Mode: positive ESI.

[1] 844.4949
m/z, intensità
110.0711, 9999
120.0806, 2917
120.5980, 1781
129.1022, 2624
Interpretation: Tentative composition C46H66N7O8+. A better scan would help confirm this. RT = 12.8 min CE 50.
Peak assignments: 110.0711: C5H8N3+; 120.0806: C8H10N+; 129.1022: C6H13N2O+

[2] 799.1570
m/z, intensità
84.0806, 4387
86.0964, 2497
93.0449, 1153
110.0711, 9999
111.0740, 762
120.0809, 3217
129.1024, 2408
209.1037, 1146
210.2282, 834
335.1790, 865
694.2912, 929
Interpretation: By mass alone: 129.1024 C6H13N2O+, 120.0809 C8H10N+, 110.0711 C5H8N3+, 93.0449 C5H5N2+, 86.0964 C5H12N+, 84.0806 C5H10N+. Formula: undetermined. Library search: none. The spectrum may be mixed. RT = 12.9 min CE 50.

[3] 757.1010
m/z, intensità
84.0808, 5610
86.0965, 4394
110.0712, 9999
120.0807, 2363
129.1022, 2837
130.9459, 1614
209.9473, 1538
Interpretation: Candidate ion formulas, none certain: C23H32Cl2FN4O19+, score 0.99. If right, neutral C23H31Cl2FN4O19, [M+H]+. Under C23H32Cl2FN4O19+: fragment formulas: 130.9459 C2H2Cl2FO+, 129.1022 C6H13N2O+, 120.0807 C8H10N+, 110.0712 C5H8N3+, 86.0965 C5H12N+, 84.0808 C5H10N+. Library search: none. The spectrum may be mixed. RT = 12.8 min CE 50.

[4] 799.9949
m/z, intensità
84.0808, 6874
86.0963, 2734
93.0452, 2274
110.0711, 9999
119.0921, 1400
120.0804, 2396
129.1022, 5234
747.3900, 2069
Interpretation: By mass alone: 129.1022 C6H13N2O+, 120.0804 C8H10N+, 110.0711 C5H8N3+, 86.0963 C5H12N+, 84.0808 C5H10N+. Formula: undetermined. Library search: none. The spectrum may be mixed. RT = 12.9 min CE 50.

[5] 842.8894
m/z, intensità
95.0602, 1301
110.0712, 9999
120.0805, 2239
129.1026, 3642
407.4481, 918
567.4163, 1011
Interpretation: By mass alone: 120.0805 C8H10N+, 110.0712 C5H8N3+, 95.0602 C5H7N2+. Formula: undetermined. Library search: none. The spectrum may be mixed. RT = 12.9 min CE 50.

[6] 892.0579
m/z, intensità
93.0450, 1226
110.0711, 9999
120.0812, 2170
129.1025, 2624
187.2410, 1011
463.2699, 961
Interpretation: By mass alone: 129.1025 C6H13N2O+, 110.0711 C5H8N3+, 93.0450 C5H5N2+. Formula: undetermined. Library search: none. RT = 12.9 min CE 50.

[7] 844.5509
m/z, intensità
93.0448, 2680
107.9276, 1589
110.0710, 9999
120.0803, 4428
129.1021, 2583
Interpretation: By mass alone: 129.1021 C6H13N2O+, 120.0803 C8H10N+, 110.0710 C5H8N3+, 93.0448 C5H5N2+. Formula: undetermined. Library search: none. The spectrum may be mixed. RT = 12.8 min CE 50.

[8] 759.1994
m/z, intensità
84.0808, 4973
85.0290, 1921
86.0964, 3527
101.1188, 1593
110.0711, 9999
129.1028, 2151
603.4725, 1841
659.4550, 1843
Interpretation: By mass alone: 110.0711 C5H8N3+, 86.0964 C5H12N+, 84.0808 C5H10N+. Formula: undetermined. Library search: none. The spectrum may be mixed. RT = 12.9 min CE 50.

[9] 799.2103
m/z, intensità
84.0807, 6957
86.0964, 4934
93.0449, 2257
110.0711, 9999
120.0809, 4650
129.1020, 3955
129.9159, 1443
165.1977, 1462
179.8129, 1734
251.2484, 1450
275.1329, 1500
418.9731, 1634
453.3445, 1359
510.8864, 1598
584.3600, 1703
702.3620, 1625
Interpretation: By mass alone: 129.1020 C6H13N2O+, 120.0809 C8H10N+, 110.0711 C5H8N3+, 93.0449 C5H5N2+, 86.0964 C5H12N+, 84.0807 C5H10N+. Formula: undetermined. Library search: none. The spectrum may be mixed. RT = 12.8 min CE 50.

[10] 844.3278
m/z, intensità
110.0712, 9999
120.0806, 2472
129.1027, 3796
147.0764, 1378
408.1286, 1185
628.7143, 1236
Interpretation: By mass alone: 147.0764 C5H11N2O3+, 120.0806 C8H10N+, 110.0712 C5H8N3+. Formula: undetermined. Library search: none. The spectrum may be mixed. RT = 12.9 min CE 50.

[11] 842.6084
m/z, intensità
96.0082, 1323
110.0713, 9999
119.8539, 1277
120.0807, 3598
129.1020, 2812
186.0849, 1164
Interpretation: By mass alone: 129.1020 C6H13N2O+, 120.0807 C8H10N+, 110.0713 C5H8N3+, 96.0082 C4H2NO2+. Formula: undetermined. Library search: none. RT = 12.9 min CE 50.

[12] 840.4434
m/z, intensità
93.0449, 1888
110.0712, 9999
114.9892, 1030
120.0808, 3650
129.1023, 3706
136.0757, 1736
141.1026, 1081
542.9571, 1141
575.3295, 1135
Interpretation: By mass alone: 136.0757 C8H10NO+, 129.1023 C6H13N2O+, 120.0808 C8H10N+, 110.0712 C5H8N3+, 93.0449 C5H5N2+. Formula: undetermined. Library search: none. The spectrum may be mixed. RT = 12.9 min CE 50.

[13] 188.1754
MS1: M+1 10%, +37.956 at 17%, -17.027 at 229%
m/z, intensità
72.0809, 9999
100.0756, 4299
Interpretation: C9H22N3O+; most likely C9H21N3O as [M+H]+. No structure assigned. RT = 12.7 min CE 50.
Peak assignments: 72.0809: C4H10N+; 100.0756: C5H10NO+ (C4H12N2 lost)
Candidates for C9H21N3O [M+H]+, with the chance of each: N1-Acetylspermidine, CC(=O)NCCCNCCCCN: 0.30; N8-Acetylspermidine, CC(=O)NCCCCNCCCN: 0.04; not listed: 0.66

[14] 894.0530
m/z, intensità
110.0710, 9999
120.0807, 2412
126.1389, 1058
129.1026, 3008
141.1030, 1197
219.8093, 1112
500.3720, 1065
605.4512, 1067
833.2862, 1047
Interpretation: By mass alone: 120.0807 C8H10N+, 110.0710 C5H8N3+. Formula: undetermined. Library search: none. RT = 12.9 min CE 50.

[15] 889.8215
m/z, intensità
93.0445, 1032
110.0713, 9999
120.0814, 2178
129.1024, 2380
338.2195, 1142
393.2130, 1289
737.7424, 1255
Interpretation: By mass alone: 129.1024 C6H13N2O+, 110.0713 C5H8N3+, 93.0445 C5H5N2+. Formula: undetermined. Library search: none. RT = 12.9 min CE 50.

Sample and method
Organism: Homo sapiens (uninfected)
MS platform: Thermo Orbitrap Exploris 240
Time: 8 h
Dose: 41 µM
Material: red blood cells
Health: uninfected
Sample: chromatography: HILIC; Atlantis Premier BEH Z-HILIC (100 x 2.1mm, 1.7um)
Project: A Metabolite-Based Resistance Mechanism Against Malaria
